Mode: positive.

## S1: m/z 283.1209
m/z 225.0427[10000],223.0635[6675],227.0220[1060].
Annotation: Likely siloxane background ion. Estimated probability 0.95. Observed at 0.7 min.

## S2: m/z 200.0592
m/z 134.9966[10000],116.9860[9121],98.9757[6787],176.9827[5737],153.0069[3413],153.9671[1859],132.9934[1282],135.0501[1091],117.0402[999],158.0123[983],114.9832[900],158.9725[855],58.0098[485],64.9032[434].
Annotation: Likely calcium adduct ion: CaC8H13N2Na+. Estimated probability 0.68. Observed at 0.7 min.

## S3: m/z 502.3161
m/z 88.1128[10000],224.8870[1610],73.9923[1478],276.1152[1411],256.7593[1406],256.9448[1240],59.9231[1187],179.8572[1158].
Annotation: Ranked ion formulas (unconfirmed): C22H49NO9P+ (score 0.15, explains 49%). Observed at 0.7 min.

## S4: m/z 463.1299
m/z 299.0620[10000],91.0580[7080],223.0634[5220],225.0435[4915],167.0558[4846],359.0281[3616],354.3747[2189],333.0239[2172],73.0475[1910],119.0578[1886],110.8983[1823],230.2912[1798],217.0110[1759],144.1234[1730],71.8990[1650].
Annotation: Ion formula probably C23H22F3N2O3S+. Likely class: Organooxygen compounds. Estimated probability 0.90. Observed at 0.7 min.
Annotated peaks: 91.0580: C4H11S+; 359.0281: C17H9F2N2O3S+

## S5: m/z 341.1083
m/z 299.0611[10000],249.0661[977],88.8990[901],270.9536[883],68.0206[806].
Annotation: Ion formula probably C12H21O11+. Estimated probability 0.54. Observed at 0.7 min.
Annotated peaks: 299.0611: C9H15O11+ loss of C3H6

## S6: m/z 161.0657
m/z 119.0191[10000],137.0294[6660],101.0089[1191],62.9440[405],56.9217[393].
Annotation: Likely magnesium adduct ion: MgC5H13O4+. Estimated probability 0.81. Observed at 0.7 min.

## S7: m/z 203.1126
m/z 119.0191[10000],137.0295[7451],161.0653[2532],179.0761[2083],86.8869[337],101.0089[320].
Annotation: Likely magnesium adduct ion: MgC8H19O4+. Estimated probability 0.80. Observed at 0.7 min.

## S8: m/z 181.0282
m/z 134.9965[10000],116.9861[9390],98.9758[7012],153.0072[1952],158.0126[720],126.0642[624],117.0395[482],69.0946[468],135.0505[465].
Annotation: Likely calcium adduct ion: CaC9H10Na+. Estimated probability 0.95. Observed at 0.7 min.

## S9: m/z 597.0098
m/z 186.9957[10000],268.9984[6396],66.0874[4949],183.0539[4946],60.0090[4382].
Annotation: Likely salt cluster ion: C14H21O14Na8+. A better scan would help confirm this. Estimated probability 0.92. Observed at 0.7 min.

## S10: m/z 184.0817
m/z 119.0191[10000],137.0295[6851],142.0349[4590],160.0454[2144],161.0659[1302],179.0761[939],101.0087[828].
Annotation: Likely magnesium adduct ion: MgC7H14NO3+. Estimated probability 0.67. Observed at 0.7 min.

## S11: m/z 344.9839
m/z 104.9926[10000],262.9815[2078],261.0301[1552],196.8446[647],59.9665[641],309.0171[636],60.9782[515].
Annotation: Ranked ion formulas (unconfirmed): C11H9N2O7S2+ (score 0.08, explains 60%). Observed at 0.7 min.

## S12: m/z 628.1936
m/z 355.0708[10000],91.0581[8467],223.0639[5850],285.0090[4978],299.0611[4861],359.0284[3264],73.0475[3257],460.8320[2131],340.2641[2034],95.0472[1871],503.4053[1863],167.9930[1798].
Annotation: Likely siloxane background ion. Estimated probability 0.95. Observed at 0.7 min.

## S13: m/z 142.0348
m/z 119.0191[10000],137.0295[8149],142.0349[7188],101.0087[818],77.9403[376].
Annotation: Likely magnesium adduct ion: MgC4H8NO3+. Estimated probability 0.95. Observed at 0.7 min.

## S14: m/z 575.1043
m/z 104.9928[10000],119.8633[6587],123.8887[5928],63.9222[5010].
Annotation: Likely inorganic or metal-containing ion. Estimated probability 0.65. Observed at 0.7 min.

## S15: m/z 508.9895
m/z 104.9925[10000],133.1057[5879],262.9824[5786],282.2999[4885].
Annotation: Likely inorganic or metal-containing ion. A better scan would help confirm this. Estimated probability 0.78. Observed at 0.7 min.

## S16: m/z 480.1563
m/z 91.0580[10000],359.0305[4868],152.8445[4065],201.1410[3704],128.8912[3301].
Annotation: Likely siloxane background ion. A better scan would help confirm this. Estimated probability 0.93. Observed at 0.8 min.

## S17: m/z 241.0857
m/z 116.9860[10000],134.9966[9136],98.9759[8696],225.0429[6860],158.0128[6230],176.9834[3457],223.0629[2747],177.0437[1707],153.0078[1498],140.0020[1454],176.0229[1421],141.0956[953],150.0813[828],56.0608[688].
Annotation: Likely calcium adduct ion: CaC9H17N2O3+. Estimated probability 0.76. The spectrum may be mixed. Observed at 0.8 min.

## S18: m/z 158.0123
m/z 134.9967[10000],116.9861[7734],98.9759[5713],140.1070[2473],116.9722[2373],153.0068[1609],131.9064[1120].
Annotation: Likely inorganic or metal-containing ion. Estimated probability 0.80. The spectrum may be mixed. Observed at 0.8 min.

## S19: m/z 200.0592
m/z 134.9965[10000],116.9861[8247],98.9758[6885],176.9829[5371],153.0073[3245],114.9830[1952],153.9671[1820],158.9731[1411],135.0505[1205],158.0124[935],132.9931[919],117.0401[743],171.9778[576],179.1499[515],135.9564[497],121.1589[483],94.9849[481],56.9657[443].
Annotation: Likely calcium adduct ion: CaC8H13N2Na+. Estimated probability 0.68. Observed at 0.8 min.

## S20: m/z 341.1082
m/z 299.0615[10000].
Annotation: Likely siloxane background ion. Estimated probability 0.95. Observed at 0.8 min.

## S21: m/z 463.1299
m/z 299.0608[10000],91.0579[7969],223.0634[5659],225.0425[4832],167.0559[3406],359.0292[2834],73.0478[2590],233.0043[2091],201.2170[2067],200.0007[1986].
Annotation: Ion formula probably C23H22F3N2O3S+. Likely class: Organooxygen compounds. Estimated probability 0.90. Observed at 0.8 min.
Annotated peaks: 91.0579: C4H11S+; 200.0007: C5H5F3NO2S+; 359.0292: C17H9F2N2O3S+

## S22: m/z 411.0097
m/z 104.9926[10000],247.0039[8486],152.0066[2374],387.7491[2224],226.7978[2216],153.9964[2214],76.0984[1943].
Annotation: Ranked ion formulas (unconfirmed): C10H13N4O10P2+ (score 0.32, explains 68%); C15H11N2O10S+ (score 0.09, explains 68%). Observed at 0.8 min.

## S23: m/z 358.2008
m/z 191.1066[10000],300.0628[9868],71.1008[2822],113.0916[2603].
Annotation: Ion formula probably C21H28NO4+. Some main peaks are unassigned, so the spectrum may be mixed. Observed at 0.8 min.

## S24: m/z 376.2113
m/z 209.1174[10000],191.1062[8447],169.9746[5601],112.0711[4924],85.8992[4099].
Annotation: Likely Bisphenol A (2,3-dihydroxypropyl) glycidyl ether, CC(C)(c1ccc(OCC(O)CO)cc1)c1ccc(OCC2CO2)cc1 (C21H26O5, [M+NH4]+). Estimated probability 0.81. Observed at 0.9 min.
Candidates for C21H26O5 [M+NH4]+, with the chance of each: Bisphenol A (2,3-dihydroxypropyl) glycidyl ether, CC(C)(c1ccc(OCC(O)CO)cc1)c1ccc(OCC2CO2)cc1 (81%); other (19%)
Annotated peaks: 191.1062: C12H15O2+ from *C(C)(C)c1ccc(OCC2CO2)cc1; 209.1174: C12H17O3+ from *C(C)(C)c1ccc(OCC(O)CO)cc1

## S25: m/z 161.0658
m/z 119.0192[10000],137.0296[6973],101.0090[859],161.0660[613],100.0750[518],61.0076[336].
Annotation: Likely magnesium adduct ion: MgC5H13O4+. Estimated probability 0.81. Observed at 0.9 min.

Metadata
Organism: Homo sapiens
Mass spectrometer: Thermo Scientific Q Exactive Orbitrap
Material: cerebrospinal fluid
Method: lipidomics positive mode
Time: run-in end (before transplantation)
Treatment: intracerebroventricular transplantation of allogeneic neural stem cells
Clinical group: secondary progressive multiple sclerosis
Sample: time group: REND
Project: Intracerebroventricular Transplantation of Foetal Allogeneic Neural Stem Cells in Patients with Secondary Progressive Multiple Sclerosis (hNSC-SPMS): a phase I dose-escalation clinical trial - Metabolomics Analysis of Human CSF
